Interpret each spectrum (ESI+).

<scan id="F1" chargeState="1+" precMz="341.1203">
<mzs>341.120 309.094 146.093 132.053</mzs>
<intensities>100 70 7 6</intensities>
<annotation>"C14H22NaO8+ (precursor)" "C13H18NaO7+" "" ""</annotation>
</scan>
Tentative composition C14H22NaO8+. This scan alone may not settle the call. tR 26 s.
Possible structures for C14H22O8 [M+Na]+ (probability): tetramethyl 2-propan-2-ylpropane-1,1,3,3-tetracarboxylate, COC(=O)C(C(=O)OC)C(C(C)C)C(C(=O)OC)C(=O)OC, p=11%; something else, p=89%

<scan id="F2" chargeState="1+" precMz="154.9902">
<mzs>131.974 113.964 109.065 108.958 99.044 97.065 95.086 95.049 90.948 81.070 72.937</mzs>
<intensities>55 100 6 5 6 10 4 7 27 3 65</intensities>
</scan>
Reads as inorganic or metal-containing ion. tR 35 s.

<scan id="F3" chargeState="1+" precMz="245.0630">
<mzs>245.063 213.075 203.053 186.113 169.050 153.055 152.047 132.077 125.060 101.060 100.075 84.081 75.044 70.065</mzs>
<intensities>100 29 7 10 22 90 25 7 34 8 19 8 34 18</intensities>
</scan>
By mass alone: 101.060 C5H9O2+, 75.044 C3H7O2+, 70.065 C4H8N+. Possible markers: 70.065 (proline immonium). tR 24 s.

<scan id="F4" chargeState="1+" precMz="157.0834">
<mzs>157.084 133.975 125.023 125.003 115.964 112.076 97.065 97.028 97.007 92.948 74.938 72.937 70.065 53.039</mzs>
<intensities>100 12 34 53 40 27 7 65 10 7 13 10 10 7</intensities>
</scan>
By mass alone: 112.076 C6H10NO+, 97.028 C5H5O2+. tR 36 s.

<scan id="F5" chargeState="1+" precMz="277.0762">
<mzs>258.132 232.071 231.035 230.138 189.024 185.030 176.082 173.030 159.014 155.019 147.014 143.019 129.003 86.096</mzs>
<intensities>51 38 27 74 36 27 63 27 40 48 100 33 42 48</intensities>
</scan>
Neutral losses: C2H6O to 231.035. tR 22 s.

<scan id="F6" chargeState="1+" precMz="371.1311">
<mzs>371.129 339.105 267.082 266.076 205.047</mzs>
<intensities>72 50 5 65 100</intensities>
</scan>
Candidate ion formulas, none certain: C15H24NaO9+ (80% of fragment height). Neutral losses: CH4O to 339.105. tR 32 s.

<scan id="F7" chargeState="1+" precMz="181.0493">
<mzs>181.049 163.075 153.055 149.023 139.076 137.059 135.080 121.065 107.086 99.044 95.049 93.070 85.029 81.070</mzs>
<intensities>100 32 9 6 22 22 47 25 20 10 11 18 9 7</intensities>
<annotation>"C9H9O4+ (precursor)" "" "C8H9O3+" "C8H5O3+" "" "C8H9O2+" "" "" "" "C5H7O2+" "C6H7O+" "C7H9+" "C4H5O2+" "C6H9+"</annotation>
</scan>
Tentative composition C9H9O4+. tR 36 s.

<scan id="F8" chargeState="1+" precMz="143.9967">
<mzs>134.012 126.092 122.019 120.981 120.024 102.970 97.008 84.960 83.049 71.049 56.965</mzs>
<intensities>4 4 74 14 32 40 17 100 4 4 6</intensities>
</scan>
Reads as inorganic or metal-containing ion. This scan alone may not settle the call. tR 38 s.

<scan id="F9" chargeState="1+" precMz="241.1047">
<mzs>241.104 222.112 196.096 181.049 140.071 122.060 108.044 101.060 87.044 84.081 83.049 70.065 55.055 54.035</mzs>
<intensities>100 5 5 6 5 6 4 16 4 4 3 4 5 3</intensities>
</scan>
By mass alone: 122.060 C7H8NO+, 101.060 C5H9O2+, 87.044 C4H7O2+, 84.081 C5H10N+, 83.049 C5H7O+, 70.065 C4H8N+, 55.055 C4H7+. Possible markers: 84.081 (lysine or pipecolate immonium), 70.065 (proline immonium). tR 28 s.

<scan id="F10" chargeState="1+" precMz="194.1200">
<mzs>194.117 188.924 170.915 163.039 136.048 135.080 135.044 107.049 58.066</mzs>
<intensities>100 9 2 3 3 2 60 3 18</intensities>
<annotation>"C11H16NO2+ (precursor)" "" "" "" "" "" "C8H7O2+" "C7H7O+" "C3H8N+"</annotation>
</scan>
C11H16NO2+; most likely C11H15NO2 as [M+H]+. No structure assigned. tR 34 s.
Possible structures for C11H15NO2 [M+H]+ (probability): Butyl 4-aminobenzoate, CCCCOC(=O)c1ccc(N)cc1, p=30%; pentyl pyridine-4-carboxylate, CCCCCOC(=O)c1ccncc1, p=7%; something else, p=63%

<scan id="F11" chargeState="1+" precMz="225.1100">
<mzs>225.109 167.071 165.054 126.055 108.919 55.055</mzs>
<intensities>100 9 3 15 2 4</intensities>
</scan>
By mass alone: 167.071 C9H11O3+, 55.055 C4H7+. tR 40 s.

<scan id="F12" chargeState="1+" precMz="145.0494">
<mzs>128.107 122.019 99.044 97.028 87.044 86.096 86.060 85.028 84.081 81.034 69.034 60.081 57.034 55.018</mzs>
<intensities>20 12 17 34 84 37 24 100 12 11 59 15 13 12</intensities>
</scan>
Neutral losses: CH2O2 to 99.044, C2H4O2 to 85.028, CH2O2 + H2O to 81.034. By mass alone: 99.044 C5H7O2+, 97.028 C5H5O2+, 87.044 C4H7O2+, 85.028 C4H5O2+, 81.034 C5H5O+, 69.034 C4H5O+, 57.034 C3H5O+, 55.018 C3H3O+. Possible markers: 85.028 (the acylcarnitine marker). tR 21 s.

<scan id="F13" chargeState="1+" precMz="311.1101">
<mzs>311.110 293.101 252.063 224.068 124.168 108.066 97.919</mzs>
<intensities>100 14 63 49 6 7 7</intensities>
<annotation>"C14H16N4NaO3+ (precursor)" "C14H14N4NaO2+" "C13H11NNaO3+" "C12H11NNaO2+" "" "C3H10NO3+" ""</annotation>
</scan>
Tentative composition C14H16N4NaO3+. Another ion of the same compound would help confirm this. tR 36 s.

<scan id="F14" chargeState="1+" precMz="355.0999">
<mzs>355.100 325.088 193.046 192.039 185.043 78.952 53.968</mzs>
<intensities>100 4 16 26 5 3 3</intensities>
<annotation>"C14H20NaO9+ (precursor)" "" "C8H10NaO4+" "C8H9NaO4+•" "" "" ""</annotation>
</scan>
[M+Na]+ of C14H20O9; a weak lead is Leonuriside A, COc1cc(O)cc(OC)c1OC1OC(CO)C(O)C(O)C1O or something close to it. Class: Organooxygen compounds. tR 33 s.
Possible structures for C14H20O9 [M+Na]+ (probability): Leonuriside A, COc1cc(O)cc(OC)c1OC1OC(CO)C(O)C(O)C1O, p=32%; Koaburaside, COc1cc(OC2OC(CO)C(O)C(O)C2O)cc(OC)c1O, p=16%; something else, p=52%

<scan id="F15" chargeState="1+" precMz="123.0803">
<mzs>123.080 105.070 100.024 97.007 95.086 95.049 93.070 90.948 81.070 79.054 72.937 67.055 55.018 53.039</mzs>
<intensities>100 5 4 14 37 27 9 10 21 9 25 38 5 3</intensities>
<annotation>"C8H11O+ (precursor)" "C8H9+" "" "" "C7H11+" "C6H7O+" "C7H9+" "" "C6H9+" "C6H7+" "" "C5H7+" "C3H3O+" "C4H5+"</annotation>
</scan>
C8H11O+; most likely C8H10O as [M+H]+. No structure assigned. tR 38 s.
Possible structures for C8H10O [M+H]+ (probability): 2-Methylbenzyl alcohol, Cc1ccccc1CO, p=3%; 3-methylbenzyl alcohol, Cc1cccc(CO)c1, p=3%; 4-Ethylphenol, CCc1ccc(O)cc1, p=3%; 1-Phenylethanol, CC(O)c1ccccc1, p=3%; 4-Methylbenzyl alcohol, Cc1ccc(CO)cc1, p=3%; something else, p=85%

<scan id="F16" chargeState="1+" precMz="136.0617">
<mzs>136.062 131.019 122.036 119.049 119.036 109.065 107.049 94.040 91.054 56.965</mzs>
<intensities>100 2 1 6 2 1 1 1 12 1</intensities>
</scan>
The ion is C5H6N5+. tR 21 s.

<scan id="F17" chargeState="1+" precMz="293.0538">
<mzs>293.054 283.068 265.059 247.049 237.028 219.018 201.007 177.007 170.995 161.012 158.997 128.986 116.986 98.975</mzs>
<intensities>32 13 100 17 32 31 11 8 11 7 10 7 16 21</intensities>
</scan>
Likely calcium adduct ion: CaC9H17O8+. tR 22 s.

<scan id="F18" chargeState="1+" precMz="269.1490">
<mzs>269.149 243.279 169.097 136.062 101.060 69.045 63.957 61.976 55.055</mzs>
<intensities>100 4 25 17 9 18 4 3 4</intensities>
<annotation>"C13H21N2O4+ (precursor)" "" "C8H13N2O2+" "" "C5H9O2+" "C3H5N2+" "" "" "C4H7+"</annotation>
</scan>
Tentative composition C13H21N2O4+. Another ion of the same compound would help confirm this. tR 32 s.

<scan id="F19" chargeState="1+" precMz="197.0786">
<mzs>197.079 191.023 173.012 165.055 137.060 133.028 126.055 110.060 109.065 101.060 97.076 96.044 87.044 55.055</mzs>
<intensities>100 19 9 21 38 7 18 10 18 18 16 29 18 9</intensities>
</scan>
By mass alone: 126.055 C6H8NO2+, 101.060 C5H9O2+, 87.044 C4H7O2+, 55.055 C4H7+. tR 29 s.

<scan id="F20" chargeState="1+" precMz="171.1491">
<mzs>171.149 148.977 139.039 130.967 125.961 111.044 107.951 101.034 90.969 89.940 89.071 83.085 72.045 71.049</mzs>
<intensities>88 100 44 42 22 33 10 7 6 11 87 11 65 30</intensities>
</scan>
The ion is C9H19N2O+. tR 37 s.

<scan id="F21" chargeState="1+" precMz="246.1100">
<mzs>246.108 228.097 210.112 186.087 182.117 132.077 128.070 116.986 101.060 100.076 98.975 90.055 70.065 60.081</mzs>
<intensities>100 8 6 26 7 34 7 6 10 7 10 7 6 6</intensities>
<annotation>"C9H16N3O5+ (precursor)" "C9H14N3O4+" "" "C7H12N3O3+" "" "C4H10N3O2+" "C6H10NO2+" "" "C5H9O2+" "C5H10NO+" "" "C3H8NO2+" "C4H8N+" "C3H10N+"</annotation>
</scan>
Tentative composition C9H16N3O5+. tR 21 s.

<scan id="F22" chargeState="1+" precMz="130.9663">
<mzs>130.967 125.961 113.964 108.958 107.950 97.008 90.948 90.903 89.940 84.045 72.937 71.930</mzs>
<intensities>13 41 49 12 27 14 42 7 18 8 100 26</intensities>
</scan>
Reads as inorganic or metal-containing ion. tR 37 s.

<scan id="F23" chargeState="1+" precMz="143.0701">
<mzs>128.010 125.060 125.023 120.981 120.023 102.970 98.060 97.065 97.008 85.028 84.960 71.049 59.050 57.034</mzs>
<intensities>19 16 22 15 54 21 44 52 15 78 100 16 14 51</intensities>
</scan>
C7H11O3+; most likely C7H10O3 as [M+H]+. No structure assigned. tR 30 s.

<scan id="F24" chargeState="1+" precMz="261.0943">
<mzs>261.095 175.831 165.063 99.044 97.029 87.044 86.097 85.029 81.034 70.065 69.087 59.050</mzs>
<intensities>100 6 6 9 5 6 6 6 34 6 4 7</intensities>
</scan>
By mass alone: 99.044 C5H7O2+, 97.029 C5H5O2+, 87.044 C4H7O2+, 86.097 C5H12N+, 85.029 C4H5O2+, 81.034 C5H5O+, 70.065 C4H8N+, 59.050 C3H7O+. Possible markers: 86.097 (leucine or isoleucine immonium), 70.065 (proline immonium). tR 27 s.

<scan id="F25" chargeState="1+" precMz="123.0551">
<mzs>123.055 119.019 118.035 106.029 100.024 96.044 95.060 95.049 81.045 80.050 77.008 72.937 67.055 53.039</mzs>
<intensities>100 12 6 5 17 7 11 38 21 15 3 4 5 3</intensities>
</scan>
The ion is C6H7N2O+. tR 21 s.

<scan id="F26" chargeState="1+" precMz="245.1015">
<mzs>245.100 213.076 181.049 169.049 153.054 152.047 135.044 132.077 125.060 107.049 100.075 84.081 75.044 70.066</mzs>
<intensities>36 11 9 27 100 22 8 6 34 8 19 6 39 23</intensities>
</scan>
Neutral losses: CH4O to 213.076. By mass alone: 153.054 C8H9O3+, 125.060 C7H9O2+, 107.049 C7H7O+, 100.075 C5H10NO+, 84.081 C5H10N+, 75.044 C3H7O2+, 70.066 C4H8N+. Possible markers: 70.066 (proline immonium). tR 26 s.

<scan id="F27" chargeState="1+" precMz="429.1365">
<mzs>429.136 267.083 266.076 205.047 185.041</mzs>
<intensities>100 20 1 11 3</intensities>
<annotation>"C17H26NaO11+ (precursor)" "C11H16NaO6+" "" "C9H10NaO4+" "C6H10NaO5+"</annotation>
</scan>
[M+Na]+ of C17H26O11; a weak lead is COc1cc(C(O)C(O)CO)cc(OC)c1OC1OC(CO)C(O)C(O)C1O or something close to it. tR 21 s.
Possible structures for C17H26O11 [M+Na]+ (probability): COc1cc(C(O)C(O)CO)cc(OC)c1OC1OC(CO)C(O)C(O)C1O, p=69%; something else, p=31%

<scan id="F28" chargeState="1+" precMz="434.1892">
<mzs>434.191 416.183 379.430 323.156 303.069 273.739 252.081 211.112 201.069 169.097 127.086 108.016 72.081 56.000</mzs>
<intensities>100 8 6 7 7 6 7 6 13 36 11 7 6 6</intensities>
<annotation>"C17H32N5O4S2+ (precursor)" "" "" "C12H27N4O2S2+" "" "" "" "" "" "C8H13N2O2+" "C6H11N2O+" "" "C4H10N+" ""</annotation>
</scan>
Tentative composition C17H32N5O4S2+. tR 24 s.

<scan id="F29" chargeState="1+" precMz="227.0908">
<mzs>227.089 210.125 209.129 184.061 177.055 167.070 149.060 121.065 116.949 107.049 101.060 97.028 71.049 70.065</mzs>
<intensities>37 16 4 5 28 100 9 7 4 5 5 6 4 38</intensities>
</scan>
Neutral losses: C2H4O2 to 167.070. By mass alone: 121.065 C8H9O+, 101.060 C5H9O2+, 70.065 C4H8N+. Possible markers: 70.065 (proline immonium). tR 29 s.

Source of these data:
Source: Homo sapiens
Mass spectrometer: Q Exactive
Sample metadata: treatment: sleep restriction/sleep loss; method: C18 reverse phase, positive mode, Q Exactive; extract: ethanol-water (9:1); time: visit 1; material: stool
Study: ONR Primary - Stool
Keywords: metabolomics, GNPS, Humans, Sleep
Accession: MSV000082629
